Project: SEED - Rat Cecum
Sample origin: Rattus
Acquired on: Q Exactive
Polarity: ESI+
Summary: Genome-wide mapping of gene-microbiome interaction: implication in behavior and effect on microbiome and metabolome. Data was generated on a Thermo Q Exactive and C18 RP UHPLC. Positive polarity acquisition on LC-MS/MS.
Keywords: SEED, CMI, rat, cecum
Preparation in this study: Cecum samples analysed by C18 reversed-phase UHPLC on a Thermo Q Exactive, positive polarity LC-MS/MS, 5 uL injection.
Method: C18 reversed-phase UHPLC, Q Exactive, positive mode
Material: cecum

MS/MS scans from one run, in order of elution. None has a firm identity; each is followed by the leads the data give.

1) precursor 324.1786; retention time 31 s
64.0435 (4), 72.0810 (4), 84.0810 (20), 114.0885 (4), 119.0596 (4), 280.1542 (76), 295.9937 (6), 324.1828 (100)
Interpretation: Small ions: 84.0810 C5H10N+, 72.0810 C4H10N+.

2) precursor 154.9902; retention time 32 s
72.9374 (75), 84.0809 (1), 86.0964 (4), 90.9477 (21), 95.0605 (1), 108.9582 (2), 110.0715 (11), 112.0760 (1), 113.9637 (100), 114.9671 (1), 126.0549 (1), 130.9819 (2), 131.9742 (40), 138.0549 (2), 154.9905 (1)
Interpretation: Likely inorganic or metal-containing ion.

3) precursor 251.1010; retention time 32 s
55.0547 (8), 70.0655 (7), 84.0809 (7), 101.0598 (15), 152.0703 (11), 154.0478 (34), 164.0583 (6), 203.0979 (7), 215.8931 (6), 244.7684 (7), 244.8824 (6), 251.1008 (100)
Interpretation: Best ion formula, uncertain: C10H16N2NaO4+.
Assigned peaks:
  55.0547 C4H7+
  70.0655 C4H8N+
  84.0809 C5H10N+
  101.0598 C5H9O2+
  152.0703 C8H10NO2+ (loss of C2H6NNaO2)
  154.0478 C5H9NNaO3+ (loss of C5H7NO)
  164.0583 C8H8N2O2+•
  251.1008 C10H16N2NaO4+ precursor

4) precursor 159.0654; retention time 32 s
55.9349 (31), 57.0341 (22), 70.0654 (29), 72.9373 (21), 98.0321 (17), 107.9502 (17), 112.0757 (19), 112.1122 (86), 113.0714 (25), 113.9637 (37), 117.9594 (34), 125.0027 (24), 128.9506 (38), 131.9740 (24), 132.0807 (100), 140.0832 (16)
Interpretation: Likely inorganic or metal-containing ion. A better scan would help confirm this.

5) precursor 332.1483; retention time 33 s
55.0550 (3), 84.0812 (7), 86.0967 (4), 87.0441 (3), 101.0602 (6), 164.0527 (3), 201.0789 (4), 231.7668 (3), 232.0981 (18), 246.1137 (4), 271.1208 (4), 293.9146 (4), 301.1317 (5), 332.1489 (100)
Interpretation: Best ion formula, uncertain: C18H22NO5+. A better scan would help confirm this.
Structure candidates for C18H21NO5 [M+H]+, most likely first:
  Undulatine, COc1c2c(cc3c1OCO3)C13CCN(C2)C1CC(OC)C1OC13, p=0.24
  something else, p=0.76
Assigned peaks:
  55.0550 C4H7+
  84.0812 C5H10N+
  86.0967 C5H12N+
  87.0441 C4H7O2+
  101.0602 C5H9O2+
  201.0789 C12H11NO2+•
  271.1208 C16H17NO3+•
  301.1317 C17H19NO4+•
  332.1489 C18H22NO5+ precursor

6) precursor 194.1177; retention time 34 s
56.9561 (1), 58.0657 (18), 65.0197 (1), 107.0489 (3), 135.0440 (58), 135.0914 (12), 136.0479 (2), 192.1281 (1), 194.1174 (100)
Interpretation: Tentatively (4-carboxyphenyl)methyl-trimethylazanium, C[N+](C)(C)Cc1ccc(C(=O)O)cc1 (C11H16NO2, [M]+).
Structure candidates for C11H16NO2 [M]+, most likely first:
  (4-carboxyphenyl)methyl-trimethylazanium, C[N+](C)(C)Cc1ccc(C(=O)O)cc1, p=0.56
  (3-carboxyphenyl)methyl-trimethylazanium, C[N+](C)(C)Cc1cccc(C(=O)O)c1, p=0.06
  something else, p=0.38
Assigned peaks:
  58.0657 C3H8N+
  107.0489 C7H7O+ (loss of C4H9NO)
  135.0440 C8H7O2+ (loss of C3H9N)
  194.1174 C11H16NO2+ precursor

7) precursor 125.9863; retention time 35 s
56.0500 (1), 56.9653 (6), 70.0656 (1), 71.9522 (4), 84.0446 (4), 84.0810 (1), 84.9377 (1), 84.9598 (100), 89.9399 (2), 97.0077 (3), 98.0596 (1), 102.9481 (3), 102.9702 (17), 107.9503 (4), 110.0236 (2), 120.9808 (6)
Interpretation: Probably not a sample metabolite as such: calcium adduct ion, CaC3H4NO2+.

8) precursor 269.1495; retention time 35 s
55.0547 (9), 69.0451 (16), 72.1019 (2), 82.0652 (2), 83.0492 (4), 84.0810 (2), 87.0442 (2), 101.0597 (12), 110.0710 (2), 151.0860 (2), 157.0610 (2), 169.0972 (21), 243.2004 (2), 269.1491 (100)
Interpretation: Best ion formula, uncertain: C13H21N2O4+. Another ion of the same compound would help confirm this.
Assigned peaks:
  55.0547 C4H7+
  69.0451 C3H5N2+
  82.0652 C5H8N+
  83.0492 C5H7O+
  84.0810 C5H10N+
  87.0442 C4H7O2+
  101.0597 C5H9O2+
  151.0860 C8H11N2O+
  157.0610 C6H9N2O3+
  169.0972 C8H13N2O2+
  269.1491 C13H21N2O4+ precursor

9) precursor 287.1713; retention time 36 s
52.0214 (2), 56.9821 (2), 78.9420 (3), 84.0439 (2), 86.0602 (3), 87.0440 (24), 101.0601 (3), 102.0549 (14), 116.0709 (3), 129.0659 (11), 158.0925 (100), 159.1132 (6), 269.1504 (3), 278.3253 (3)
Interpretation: Best ion formula, uncertain: C12H23N4O4+. Another ion of the same compound would help confirm this.
Assigned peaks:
  87.0440 C4H7O2+
  102.0549 C4H8NO2+
  129.0659 C5H9N2O2+
  158.0925 C6H12N3O2+
  159.1132 C7H15N2O2+

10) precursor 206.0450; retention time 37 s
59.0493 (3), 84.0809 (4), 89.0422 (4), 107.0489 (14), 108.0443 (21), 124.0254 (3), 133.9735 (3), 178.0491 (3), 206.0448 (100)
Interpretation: Best ion formula, uncertain: C10H8NO4+.
Structure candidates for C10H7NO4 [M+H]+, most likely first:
  xanthurenic acid, O=C(O)c1cc(O)c2cccc(O)c2n1, p=0.41
  something else, p=0.59
Assigned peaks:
  107.0489 C7H7O+ (loss of C3HNO3)
  108.0443 C6H6NO+ (loss of C4H2O3)
  178.0491 C9H8NO3+ (loss of CO)
  206.0448 C10H8NO4+ precursor

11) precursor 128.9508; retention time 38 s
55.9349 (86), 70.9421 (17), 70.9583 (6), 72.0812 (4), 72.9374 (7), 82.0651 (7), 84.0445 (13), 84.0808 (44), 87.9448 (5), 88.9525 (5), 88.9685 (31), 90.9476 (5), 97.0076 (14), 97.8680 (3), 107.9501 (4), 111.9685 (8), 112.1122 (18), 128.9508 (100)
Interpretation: Likely inorganic or metal-containing ion.

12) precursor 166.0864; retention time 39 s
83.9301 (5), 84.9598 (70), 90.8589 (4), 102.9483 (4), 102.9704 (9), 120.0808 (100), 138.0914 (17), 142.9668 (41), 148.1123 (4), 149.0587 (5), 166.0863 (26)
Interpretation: [M+H]+ of C9H11NO2, probably Phenylalanine, NC(Cc1ccccc1)C(=O)O. Class: Carboxylic acids and derivatives.
Structure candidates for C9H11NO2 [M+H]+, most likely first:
  Phenylalanine, NC(Cc1ccccc1)C(=O)O, p=0.85
  something else, p=0.15
Assigned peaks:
  120.0808 C8H10N+ phenylalanine immonium
  138.0914 C8H12NO+ (loss of CO)
  149.0587 C9H9O2+ (loss of NH3)
  166.0863 C9H12NO2+ precursor

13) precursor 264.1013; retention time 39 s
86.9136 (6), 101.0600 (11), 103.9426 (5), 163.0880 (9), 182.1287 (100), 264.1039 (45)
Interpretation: Small ions: 101.0600 C5H9O2+. Formula candidates: C9H18N3O4S+, score 0.27.

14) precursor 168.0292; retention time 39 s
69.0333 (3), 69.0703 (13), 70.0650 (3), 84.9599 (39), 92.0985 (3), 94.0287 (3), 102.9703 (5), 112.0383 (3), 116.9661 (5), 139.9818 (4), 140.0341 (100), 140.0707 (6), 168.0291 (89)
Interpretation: [M+H]+ of C7H5NO4; a weak lead is 2,6-Pyridinedicarboxylic acid, O=C(O)c1cccc(C(=O)O)n1 or something close to it. Class: Pyridines and derivatives.
Structure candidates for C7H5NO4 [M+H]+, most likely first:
  2,6-Pyridinedicarboxylic acid, O=C(O)c1cccc(C(=O)O)n1, p=0.49
  Lutidinic acid, O=C(O)c1ccnc(C(=O)O)c1, p=0.06
  6-formyl-4-oxo-1H-pyridine-2-carboxylic acid, O=Cc1cc(=O)cc(C(=O)O)[nH]1, p=0.03
  6-formyl-5-hydroxypyridine-2-carboxylic acid, O=Cc1nc(C(=O)O)ccc1O, p=0.03
  something else, p=0.39
Assigned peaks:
  140.0341 C6H6NO3+ (loss of CO)
  168.0291 C7H6NO4+ precursor

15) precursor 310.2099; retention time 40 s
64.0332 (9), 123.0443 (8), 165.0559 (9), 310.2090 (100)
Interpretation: Ion formula C14H29N3NaO3+; adduct and structure open. Another ion of the same compound would help confirm this.
